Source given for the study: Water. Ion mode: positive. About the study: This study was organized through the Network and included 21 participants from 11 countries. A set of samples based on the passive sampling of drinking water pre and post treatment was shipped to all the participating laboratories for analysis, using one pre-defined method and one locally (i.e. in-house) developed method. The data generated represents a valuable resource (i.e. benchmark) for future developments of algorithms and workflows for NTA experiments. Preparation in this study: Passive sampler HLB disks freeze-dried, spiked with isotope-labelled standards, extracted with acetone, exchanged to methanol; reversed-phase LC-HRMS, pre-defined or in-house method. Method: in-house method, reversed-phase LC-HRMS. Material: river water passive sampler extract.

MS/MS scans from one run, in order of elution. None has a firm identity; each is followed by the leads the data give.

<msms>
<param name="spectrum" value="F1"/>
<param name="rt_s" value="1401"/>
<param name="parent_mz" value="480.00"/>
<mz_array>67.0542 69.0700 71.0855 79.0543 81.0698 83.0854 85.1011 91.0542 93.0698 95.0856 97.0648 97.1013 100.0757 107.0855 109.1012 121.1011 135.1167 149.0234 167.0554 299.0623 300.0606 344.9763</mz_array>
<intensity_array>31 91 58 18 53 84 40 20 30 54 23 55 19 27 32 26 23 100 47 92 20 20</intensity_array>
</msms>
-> Likely metal adduct ion. (p = 0.95)

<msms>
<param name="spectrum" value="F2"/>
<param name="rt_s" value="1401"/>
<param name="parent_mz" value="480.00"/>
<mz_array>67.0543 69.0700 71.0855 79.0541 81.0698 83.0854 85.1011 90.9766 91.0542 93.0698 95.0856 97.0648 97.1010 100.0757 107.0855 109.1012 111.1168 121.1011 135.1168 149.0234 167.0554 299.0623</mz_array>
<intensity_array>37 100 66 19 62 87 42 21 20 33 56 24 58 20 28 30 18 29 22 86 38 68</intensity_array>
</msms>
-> Likely metal adduct ion. (p = 0.95)

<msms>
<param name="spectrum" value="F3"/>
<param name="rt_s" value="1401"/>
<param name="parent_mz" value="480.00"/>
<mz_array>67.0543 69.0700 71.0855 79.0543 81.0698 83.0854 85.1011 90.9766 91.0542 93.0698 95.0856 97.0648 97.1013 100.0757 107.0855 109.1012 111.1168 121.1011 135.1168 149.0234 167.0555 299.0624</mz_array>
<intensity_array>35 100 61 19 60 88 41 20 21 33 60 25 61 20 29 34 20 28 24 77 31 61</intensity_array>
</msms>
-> Likely metal adduct ion. A better scan would help confirm this. (p = 0.93)

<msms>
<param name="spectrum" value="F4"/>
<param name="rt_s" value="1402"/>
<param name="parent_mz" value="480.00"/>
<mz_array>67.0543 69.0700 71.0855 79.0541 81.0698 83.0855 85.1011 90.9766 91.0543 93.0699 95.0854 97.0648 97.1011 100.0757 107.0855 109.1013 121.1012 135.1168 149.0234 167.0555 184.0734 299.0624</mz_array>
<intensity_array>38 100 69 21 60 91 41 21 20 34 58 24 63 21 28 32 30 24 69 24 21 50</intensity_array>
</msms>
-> Likely metal adduct ion. A better scan would help confirm this. (p = 0.93)

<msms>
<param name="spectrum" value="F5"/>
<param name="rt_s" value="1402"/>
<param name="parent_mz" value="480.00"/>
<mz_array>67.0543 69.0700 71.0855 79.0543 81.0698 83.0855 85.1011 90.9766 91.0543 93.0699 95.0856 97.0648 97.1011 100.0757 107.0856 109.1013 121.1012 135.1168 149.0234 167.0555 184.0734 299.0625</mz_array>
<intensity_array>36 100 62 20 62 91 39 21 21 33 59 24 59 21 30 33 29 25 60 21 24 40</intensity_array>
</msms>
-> Likely metal adduct ion. A better scan would help confirm this. (p = 0.93)

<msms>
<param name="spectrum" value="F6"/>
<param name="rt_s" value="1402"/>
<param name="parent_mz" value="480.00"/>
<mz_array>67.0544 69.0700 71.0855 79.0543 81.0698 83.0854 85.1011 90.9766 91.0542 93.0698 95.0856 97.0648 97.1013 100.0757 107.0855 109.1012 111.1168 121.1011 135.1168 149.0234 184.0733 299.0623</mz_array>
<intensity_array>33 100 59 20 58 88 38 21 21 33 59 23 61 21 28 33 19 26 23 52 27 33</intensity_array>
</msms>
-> Likely metal adduct ion. A better scan would help confirm this. (p = 0.93)

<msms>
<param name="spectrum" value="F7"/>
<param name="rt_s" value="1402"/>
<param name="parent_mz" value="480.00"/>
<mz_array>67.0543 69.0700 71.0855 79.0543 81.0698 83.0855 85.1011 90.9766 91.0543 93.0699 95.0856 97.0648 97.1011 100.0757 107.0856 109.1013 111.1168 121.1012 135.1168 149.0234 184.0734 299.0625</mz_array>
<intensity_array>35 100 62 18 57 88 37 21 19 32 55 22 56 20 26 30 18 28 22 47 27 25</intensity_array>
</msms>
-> Likely metal adduct ion. A better scan would help confirm this. (p = 0.93)

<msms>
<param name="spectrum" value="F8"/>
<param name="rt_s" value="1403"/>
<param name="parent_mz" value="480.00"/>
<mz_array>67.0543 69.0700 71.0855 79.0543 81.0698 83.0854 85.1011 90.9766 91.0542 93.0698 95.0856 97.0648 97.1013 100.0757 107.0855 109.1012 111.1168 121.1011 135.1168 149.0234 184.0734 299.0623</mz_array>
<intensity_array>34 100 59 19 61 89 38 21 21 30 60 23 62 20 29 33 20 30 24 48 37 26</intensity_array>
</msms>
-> Likely metal adduct ion. A better scan would help confirm this. (p = 0.93)
